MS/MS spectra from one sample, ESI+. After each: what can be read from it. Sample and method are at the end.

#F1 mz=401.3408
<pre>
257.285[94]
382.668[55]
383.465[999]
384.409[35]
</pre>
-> Composition C27H45O2+; not identified further. A better scan would help confirm this. Some main peaks are unassigned, so the spectrum may be mixed. Elutes at 1946 s.

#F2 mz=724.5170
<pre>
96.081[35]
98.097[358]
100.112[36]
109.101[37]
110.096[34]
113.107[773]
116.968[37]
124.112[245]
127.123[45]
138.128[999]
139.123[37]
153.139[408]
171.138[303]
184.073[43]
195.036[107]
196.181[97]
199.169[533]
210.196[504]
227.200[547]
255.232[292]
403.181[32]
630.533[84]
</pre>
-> Fragments with one fitting formula: 153.139 C9H17N2+, 138.128 C9H16N+, 124.112 C8H14N+, 113.107 C6H13N2+, 98.097 C6H12N+. Formula: undetermined. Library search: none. Elutes at 1995 s.

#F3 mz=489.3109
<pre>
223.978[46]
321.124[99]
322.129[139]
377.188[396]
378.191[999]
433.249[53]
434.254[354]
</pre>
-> Composition C29H46O4P+; not identified further. A better scan would help confirm this. Some main peaks are unassigned, so the spectrum may be mixed. Elutes at 1971 s.

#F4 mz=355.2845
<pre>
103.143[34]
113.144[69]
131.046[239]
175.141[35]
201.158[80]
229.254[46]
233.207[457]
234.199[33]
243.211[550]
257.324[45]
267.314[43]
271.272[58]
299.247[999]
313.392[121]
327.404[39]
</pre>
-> Ion formula probably C21H39O4+. A better scan would help confirm this. Some main peaks are unassigned, so the spectrum may be mixed. Elutes at 1961 s.

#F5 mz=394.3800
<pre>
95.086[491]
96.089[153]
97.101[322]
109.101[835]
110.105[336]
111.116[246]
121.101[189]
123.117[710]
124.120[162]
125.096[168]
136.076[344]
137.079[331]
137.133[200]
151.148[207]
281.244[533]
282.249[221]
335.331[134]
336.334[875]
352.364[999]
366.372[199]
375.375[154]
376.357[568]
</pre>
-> Fragments with one fitting formula: 151.148 C11H19+, 137.133 C10H17+, 136.076 C8H10NO+, 123.117 C9H15+, 121.101 C9H13+, 111.116 C8H15+, 109.101 C8H13+, 97.101 C7H13+, 95.086 C7H11+. Commonly read as 136.076 (tyrosine immonium), though other structures fit. Formula: undetermined. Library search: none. Elutes at 2011 s.

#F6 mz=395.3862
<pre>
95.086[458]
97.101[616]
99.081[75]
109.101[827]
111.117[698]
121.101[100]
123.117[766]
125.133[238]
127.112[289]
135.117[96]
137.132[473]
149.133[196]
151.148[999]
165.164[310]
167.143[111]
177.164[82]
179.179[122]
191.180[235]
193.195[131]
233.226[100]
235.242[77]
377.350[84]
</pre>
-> Ion formula probably C26H51O2+. A better scan would help confirm this. Elutes at 1971 s.
Annotated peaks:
  95.086: C7H11+
  97.101: C7H13+
  99.081: C6H11O+
  109.101: C8H13+
  111.117: C8H15+
  121.101: C9H13+
  123.117: C9H15+
  125.133: C9H17+
  127.112: C8H15O+
  135.117: C10H15+
  137.132: C10H17+
  149.133: C11H17+
  151.148: C11H19+
  165.164: C12H21+
  167.143: C11H19O+
  177.164: C13H21+
  179.179: C13H23+
  191.180: C14H23+
  193.195: C14H25+
  235.242: C17H31+

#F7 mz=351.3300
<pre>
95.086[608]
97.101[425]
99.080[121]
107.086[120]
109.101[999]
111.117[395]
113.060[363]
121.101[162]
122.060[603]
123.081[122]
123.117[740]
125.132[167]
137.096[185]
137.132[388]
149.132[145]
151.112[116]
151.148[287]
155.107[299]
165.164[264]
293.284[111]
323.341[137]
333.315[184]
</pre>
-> Fragments with one fitting formula: 151.148 C11H19+, 149.132 C11H17+, 137.132 C10H17+, 125.132 C9H17+, 123.117 C9H15+, 121.101 C9H13+, 111.117 C8H15+, 109.101 C8H13+, 107.086 C8H11+, 97.101 C7H13+, 95.086 C7H11+. Formula: undetermined. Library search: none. Elutes at 1957 s.

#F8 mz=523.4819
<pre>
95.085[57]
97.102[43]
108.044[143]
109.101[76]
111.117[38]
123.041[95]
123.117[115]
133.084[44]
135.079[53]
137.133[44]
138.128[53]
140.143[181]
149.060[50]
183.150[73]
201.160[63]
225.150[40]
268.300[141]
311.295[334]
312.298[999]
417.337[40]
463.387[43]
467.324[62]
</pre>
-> Fragments with one fitting formula: 140.143 C9H18N+, 138.128 C9H16N+, 123.117 C9H15+, 109.101 C8H13+, 95.085 C7H11+. Formula: undetermined. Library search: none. Elutes at 1944 s.

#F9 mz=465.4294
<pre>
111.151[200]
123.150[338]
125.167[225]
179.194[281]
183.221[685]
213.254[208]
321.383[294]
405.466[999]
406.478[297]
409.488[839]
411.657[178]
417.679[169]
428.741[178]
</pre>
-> Composition C30H57O3+; not identified further. A better scan would help confirm this. Elutes at 2009 s.

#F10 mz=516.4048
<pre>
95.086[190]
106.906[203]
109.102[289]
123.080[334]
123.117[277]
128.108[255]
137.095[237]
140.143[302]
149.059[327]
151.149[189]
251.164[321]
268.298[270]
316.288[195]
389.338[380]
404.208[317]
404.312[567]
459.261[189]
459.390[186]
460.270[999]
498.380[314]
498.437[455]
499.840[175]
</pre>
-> Fragments with one fitting formula: 151.149 C11H19+, 140.143 C9H18N+, 128.108 C7H14NO+, 123.117 C9H15+, 109.102 C8H13+, 95.086 C7H11+. Formula: undetermined. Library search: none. Elutes at 1955 s.

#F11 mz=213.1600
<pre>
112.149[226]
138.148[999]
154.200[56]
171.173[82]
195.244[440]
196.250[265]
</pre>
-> Composition C11H21N2O2+; not identified further. A better scan would help confirm this. Elutes at 2013 s.

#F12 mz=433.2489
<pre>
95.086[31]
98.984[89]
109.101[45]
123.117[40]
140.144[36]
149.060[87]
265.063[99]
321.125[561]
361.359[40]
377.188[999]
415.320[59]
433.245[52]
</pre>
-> C25H38O4P+; most likely C25H37O4P as [M+H]+. No structure assigned. Elutes at 1975 s.
Annotated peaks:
  98.984: H4O4P+
  109.101: C8H13+
  123.117: C9H15+
  265.063: C13H14O4P+
  321.125: C17H22O4P+
  377.188: C21H30O4P+ (C4H8 lost)
  433.245: C25H38O4P+ precursor

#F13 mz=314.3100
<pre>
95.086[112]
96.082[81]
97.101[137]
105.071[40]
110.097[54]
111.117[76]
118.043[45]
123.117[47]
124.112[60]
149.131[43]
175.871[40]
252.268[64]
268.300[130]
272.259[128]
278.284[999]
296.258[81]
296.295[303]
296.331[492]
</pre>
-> Fragments with one fitting formula: 111.117 C8H15+, 110.097 C7H12N+, 97.101 C7H13+, 96.082 C6H10N+, 95.086 C7H11+. Formula: undetermined. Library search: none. Elutes at 1983 s.

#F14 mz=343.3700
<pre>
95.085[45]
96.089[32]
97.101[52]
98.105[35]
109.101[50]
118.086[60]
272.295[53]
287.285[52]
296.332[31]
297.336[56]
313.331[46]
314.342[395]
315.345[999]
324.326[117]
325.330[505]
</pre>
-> Fragments with one fitting formula: 118.086 C5H12NO2+, 109.101 C8H13+, 97.101 C7H13+. Formula: undetermined. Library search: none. Elutes at 1949 s.

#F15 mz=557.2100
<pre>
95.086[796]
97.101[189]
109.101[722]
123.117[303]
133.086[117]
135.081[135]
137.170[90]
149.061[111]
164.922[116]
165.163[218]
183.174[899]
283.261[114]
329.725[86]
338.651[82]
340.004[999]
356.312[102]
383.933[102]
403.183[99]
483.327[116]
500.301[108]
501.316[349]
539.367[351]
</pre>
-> Fragments with one fitting formula: 165.163 C12H21+, 135.081 C9H11O+, 123.117 C9H15+, 109.101 C8H13+, 97.101 C7H13+, 95.086 C7H11+. Formula: undetermined. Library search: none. Elutes at 1994 s.

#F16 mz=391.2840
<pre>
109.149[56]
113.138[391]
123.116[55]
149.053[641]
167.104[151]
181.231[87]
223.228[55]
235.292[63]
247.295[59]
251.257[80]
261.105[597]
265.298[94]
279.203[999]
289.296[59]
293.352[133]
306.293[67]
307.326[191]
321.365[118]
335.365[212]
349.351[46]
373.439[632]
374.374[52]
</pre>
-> Ion formula probably C24H39O4+. A better scan would help confirm this. Some main peaks are unassigned, so the spectrum may be mixed. Elutes at 2002 s.

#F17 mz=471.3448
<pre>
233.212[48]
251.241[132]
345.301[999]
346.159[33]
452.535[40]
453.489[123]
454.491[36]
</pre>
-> C30H47O4+; most likely C30H46O4 as [M+H]+. No structure assigned. A better scan would help confirm this. Elutes at 1972 s.
Annotated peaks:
  233.212: C13H29O3+
  345.301: C20H41O4+

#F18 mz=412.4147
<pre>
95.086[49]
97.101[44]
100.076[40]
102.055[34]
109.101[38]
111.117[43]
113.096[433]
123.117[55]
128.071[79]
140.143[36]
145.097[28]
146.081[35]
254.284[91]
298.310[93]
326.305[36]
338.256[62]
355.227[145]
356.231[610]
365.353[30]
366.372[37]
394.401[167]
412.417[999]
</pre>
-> Ion formula probably C26H54NO2+. Elutes at 1937 s.

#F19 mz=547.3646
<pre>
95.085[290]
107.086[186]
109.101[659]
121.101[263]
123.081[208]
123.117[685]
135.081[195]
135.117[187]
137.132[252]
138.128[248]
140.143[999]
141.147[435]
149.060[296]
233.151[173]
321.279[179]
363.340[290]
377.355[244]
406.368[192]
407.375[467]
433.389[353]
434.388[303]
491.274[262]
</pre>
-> Fragments with one fitting formula: 140.143 C9H18N+, 138.128 C9H16N+, 137.132 C10H17+, 135.117 C10H15+, 135.081 C9H11O+, 123.117 C9H15+, 123.081 C8H11O+, 121.101 C9H13+, 109.101 C8H13+, 107.086 C8H11+, 95.085 C7H11+. Formula: undetermined. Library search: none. Elutes at 1968 s.

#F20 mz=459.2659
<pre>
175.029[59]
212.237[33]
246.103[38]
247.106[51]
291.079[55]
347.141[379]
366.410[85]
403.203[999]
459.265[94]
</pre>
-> Ion formula probably C27H40O4P+. Elutes at 1985 s.
Annotated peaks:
  291.079: C15H16O4P+
  347.141: C19H24O4P+
  403.203: C23H32O4P+ (C4H8 lost)
  459.265: C27H40O4P+ precursor

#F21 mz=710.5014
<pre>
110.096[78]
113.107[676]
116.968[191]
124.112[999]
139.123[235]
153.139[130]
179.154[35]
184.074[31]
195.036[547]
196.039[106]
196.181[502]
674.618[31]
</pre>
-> Fragments with one fitting formula: 153.139 C9H17N2+, 139.123 C8H15N2+, 124.112 C8H14N+, 113.107 C6H13N2+, 110.096 C7H12N+. Formula: undetermined. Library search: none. Elutes at 1997 s.

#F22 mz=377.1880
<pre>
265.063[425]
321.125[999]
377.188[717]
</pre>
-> Ion formula probably C21H30O4P+. Class: Organic phosphoric acids and derivatives. Elutes at 1991 s.
Annotated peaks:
  265.063: C13H14O4P+
  321.125: C17H22O4P+ (C4H8 lost)
  377.188: C21H30O4P+ precursor
Possible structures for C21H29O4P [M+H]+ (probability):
  bis(4-tert-butylphenyl) methyl phosphate, COP(=O)(Oc1ccc(C(C)(C)C)cc1)Oc1ccc(C(C)(C)C)cc1 (0.10)
  bis(2-tert-butylphenyl) methyl phosphate, COP(=O)(Oc1ccccc1C(C)(C)C)Oc1ccccc1C(C)(C)C (0.04)
  other (0.86)

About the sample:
Organism or sample type: Homo sapiens
Instrument: LTQ Orbitrap Velos
Preparation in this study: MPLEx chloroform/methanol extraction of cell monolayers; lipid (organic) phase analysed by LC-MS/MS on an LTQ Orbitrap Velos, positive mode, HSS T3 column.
Sample: method: lipidomics LC-MS/MS positive mode, HSS T3 column, LTQ Orbitrap Velos; time: 12 h; material: primary human airway epithelial cells; treatment: icMERS-CoV infection
Dataset: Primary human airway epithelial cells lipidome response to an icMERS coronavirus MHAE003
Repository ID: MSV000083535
